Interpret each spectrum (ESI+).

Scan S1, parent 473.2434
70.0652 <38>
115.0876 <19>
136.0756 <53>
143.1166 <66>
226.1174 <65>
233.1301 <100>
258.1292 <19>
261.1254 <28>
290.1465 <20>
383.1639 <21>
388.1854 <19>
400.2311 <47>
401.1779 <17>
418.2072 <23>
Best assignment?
Ion formula probably C20H34N5O8+. The selected precursor is its M+1 isotope peak. Estimated probability 0.66. Eluted at 153 s.

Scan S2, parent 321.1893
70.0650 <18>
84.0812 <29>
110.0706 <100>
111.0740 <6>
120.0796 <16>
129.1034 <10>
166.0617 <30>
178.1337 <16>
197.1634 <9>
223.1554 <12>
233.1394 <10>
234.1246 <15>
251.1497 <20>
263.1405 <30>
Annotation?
Fragments with one fitting formula: 120.0796 C8H10N+, 110.0706 C5H8N3+, 84.0812 C5H10N+, 70.0650 C4H8N+. Eluted at 161 s.

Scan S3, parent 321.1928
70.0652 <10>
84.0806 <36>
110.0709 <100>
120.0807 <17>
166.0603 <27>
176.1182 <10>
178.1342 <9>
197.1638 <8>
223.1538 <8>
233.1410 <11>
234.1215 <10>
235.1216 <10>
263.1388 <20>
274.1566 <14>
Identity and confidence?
Tentative formulas, best first: C16H25N4O3+ 0.13. Fragments with one fitting formula: 120.0807 C8H10N+, 84.0806 C5H10N+, 70.0652 C4H8N+. Eluted at 163 s.

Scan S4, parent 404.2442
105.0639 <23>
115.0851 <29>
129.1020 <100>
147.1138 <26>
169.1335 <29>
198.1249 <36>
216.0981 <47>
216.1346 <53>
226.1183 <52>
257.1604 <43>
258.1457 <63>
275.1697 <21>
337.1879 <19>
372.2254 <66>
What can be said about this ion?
Fragments with one fitting formula: 169.1335 C9H17N2O+, 129.1020 C6H13N2O+. Eluted at 163 s.

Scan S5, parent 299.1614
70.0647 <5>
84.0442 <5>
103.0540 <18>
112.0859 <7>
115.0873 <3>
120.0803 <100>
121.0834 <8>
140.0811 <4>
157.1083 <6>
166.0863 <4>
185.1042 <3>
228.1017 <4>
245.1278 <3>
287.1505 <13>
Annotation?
Tentative formulas, best first: C15H19N6O+ 0.16. Fragments with one fitting formula: 120.0803 C8H10N+, 112.0859 C5H10N3+, 103.0540 C8H7+. Eluted at 164 s.

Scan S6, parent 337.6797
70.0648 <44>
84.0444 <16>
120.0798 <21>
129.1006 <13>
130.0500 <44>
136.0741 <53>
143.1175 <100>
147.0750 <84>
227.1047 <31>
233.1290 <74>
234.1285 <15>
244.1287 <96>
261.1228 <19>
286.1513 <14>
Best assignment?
Fragments with one fitting formula: 130.0500 C5H8NO3+, 120.0798 C8H10N+, 84.0444 C4H6NO+, 70.0648 C4H8N+. Eluted at 165 s.

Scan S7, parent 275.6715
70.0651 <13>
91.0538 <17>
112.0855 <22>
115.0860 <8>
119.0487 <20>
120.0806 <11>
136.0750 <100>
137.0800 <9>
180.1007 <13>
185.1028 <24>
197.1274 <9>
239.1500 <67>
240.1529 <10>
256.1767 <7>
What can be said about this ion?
Fragments with one fitting formula: 70.0651 C4H8N+. Eluted at 166 s.

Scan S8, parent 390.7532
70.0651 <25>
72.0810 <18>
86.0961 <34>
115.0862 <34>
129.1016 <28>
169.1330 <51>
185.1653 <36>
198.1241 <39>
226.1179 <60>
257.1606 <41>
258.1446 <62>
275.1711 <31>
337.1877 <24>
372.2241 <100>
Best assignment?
Fragments with one fitting formula: 169.1330 C9H17N2O+, 129.1016 C6H13N2O+, 115.0862 C5H11N2O+, 86.0961 C5H12N+, 72.0810 C4H10N+, 70.0651 C4H8N+. Eluted at 167 s.

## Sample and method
Sample origin: Mus musculus
MS platform: impact
Sample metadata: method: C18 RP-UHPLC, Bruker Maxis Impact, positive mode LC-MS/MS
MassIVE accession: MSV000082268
